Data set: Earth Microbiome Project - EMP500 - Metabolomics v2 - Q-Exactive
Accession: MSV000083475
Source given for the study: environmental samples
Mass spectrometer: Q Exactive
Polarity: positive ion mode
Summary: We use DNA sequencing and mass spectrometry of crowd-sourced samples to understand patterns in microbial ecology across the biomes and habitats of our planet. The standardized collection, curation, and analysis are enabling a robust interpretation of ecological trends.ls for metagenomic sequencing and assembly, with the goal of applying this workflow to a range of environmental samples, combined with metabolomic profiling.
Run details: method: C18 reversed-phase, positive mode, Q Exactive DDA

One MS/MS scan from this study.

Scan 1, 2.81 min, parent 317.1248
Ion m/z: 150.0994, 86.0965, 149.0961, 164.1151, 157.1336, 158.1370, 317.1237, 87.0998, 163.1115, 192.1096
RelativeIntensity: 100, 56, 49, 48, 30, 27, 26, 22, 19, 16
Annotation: Best ion formula, uncertain: C14H22NO5S+. What was isolated is the M+1 isotope of that ion.
